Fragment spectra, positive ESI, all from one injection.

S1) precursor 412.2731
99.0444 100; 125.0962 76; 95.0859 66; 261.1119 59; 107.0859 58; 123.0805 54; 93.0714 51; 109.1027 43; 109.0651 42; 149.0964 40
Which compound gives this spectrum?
Low-mass fragments fit 149.0964 C10H13O+, 109.0651 C7H9O+, 107.0859 C8H11+, 99.0444 C5H7O2+, 95.0859 C7H11+. tR 242 s.

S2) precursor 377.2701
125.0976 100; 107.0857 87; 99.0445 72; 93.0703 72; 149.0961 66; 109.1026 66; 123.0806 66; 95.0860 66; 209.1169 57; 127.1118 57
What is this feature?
Low-mass fragments fit 149.0961 C10H13O+, 127.1118 C8H15O+, 107.0857 C8H11+, 99.0445 C5H7O2+, 95.0860 C7H11+, 93.0703 C7H9+. tR 249 s.

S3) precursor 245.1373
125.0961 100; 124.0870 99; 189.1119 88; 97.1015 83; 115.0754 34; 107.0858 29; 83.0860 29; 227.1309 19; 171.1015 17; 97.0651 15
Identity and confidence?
Losses from the precursor: C6H10O5 to 83.0860. Low-mass fragments fit 171.1015 C9H15O3+, 124.0870 C6H10N3+, 115.0754 C6H11O2+, 107.0858 C8H11+, 97.1015 C7H13+, 97.0651 C6H9O+, 83.0860 C6H11+. tR 244 s.

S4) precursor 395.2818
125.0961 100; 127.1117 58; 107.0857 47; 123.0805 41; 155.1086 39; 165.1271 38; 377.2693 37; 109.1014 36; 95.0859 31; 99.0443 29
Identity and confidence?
Candidate ion formulas, none certain: C20H43O5S+, score 0.30. Low-mass fragments fit 127.1117 C8H15O+, 109.1014 C8H13+, 107.0857 C8H11+, 99.0443 C5H7O2+, 95.0859 C7H11+. tR 246 s.

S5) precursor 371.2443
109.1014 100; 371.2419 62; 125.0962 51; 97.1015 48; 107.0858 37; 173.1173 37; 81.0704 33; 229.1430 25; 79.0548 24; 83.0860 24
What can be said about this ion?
Best ion formula, uncertain: C20H35O6+. This scan alone may not settle the call. tR 248 s.
Peaks: 371.2419 = C20H35O6+ (precursor); 229.1430 = C12H21O4+; 173.1173 = C9H17O3+; 109.1014 = C8H13+; 107.0858 = C8H11+; 97.1015 = C7H13+; 83.0860 = C6H11+; 81.0704 = C6H9+; 79.0548 = C6H7+

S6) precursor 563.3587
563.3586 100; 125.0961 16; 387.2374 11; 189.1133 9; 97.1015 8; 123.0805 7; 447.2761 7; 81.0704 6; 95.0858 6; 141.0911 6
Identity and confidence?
Low-mass fragments fit 141.0911 C8H13O2+, 97.1015 C7H13+, 95.0858 C7H11+, 81.0704 C6H9+. tR 247 s.

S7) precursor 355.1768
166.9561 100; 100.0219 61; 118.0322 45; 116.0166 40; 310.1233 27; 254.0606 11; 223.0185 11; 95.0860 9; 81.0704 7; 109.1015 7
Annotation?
Low-mass fragments fit 109.1015 C8H13+, 95.0860 C7H11+, 81.0704 C6H9+. tR 250 s.

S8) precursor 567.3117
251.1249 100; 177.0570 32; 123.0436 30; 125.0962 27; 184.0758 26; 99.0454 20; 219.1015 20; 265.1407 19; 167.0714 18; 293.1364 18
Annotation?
Best ion formula, uncertain: C28H48NaO10+. This spectrum alone may not be enough to confirm it. tR 248 s.
Peaks: 293.1364 = C14H22NaO5+; 265.1407 = C13H22NaO4+; 251.1249 = C12H20NaO4+; 219.1015 = C13H15O3+; 123.0436 = C7H7O2+

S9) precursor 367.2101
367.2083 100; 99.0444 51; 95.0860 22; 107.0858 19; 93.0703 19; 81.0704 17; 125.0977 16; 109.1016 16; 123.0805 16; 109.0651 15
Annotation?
Candidate ion formulas, none certain: C20H31O6+, score 0.56. The first would be C20H30O6 as [M+H]+. Under C20H31O6+: main product ions: 109.1016 C8H13+, 109.0651 C7H9O+, 107.0858 C8H11+, 99.0444 C5H7O2+, 95.0860 C7H11+, 93.0703 C7H9+, 81.0704 C6H9+. tR 242 s.

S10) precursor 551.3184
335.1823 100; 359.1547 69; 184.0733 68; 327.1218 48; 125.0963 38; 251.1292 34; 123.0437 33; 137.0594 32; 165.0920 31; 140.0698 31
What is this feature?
No confident match or formula. tR 245 s.

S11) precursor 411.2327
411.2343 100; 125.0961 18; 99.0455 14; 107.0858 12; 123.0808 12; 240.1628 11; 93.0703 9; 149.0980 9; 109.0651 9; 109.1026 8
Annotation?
Low-mass fragments fit 109.0651 C7H9O+, 107.0858 C8H11+, 93.0703 C7H9+. tR 248 s.

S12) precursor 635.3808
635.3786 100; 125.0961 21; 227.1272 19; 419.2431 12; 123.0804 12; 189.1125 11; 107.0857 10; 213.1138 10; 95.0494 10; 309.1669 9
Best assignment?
Low-mass fragments fit 107.0857 C8H11+, 95.0494 C6H7O+. tR 249 s.

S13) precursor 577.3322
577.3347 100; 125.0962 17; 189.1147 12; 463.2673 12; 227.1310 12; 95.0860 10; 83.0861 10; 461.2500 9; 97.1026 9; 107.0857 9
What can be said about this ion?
Low-mass fragments fit 107.0857 C8H11+, 95.0860 C7H11+, 83.0861 C6H11+. tR 246 s.

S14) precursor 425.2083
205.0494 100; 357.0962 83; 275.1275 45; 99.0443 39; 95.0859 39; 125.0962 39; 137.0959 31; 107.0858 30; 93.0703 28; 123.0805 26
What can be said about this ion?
Low-mass fragments fit 137.0959 C9H13O+, 107.0858 C8H11+, 99.0443 C5H7O2+, 95.0859 C7H11+, 93.0703 C7H9+. tR 247 s.

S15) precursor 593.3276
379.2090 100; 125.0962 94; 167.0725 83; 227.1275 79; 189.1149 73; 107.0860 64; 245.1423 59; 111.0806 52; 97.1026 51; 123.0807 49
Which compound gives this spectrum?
Candidate ion formulas, none certain: C27H49N2O12+, score 0.10. Low-mass fragments fit 111.0806 C7H11O+, 107.0860 C8H11+. tR 250 s.

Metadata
Listed for the study as a whole: Homo sapiens, environmental samples
Mass spectrometer: Orbitrap (Q-Exactive)
Preparation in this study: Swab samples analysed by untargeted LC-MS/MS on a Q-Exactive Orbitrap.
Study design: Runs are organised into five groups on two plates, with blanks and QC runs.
This injection: material: swab
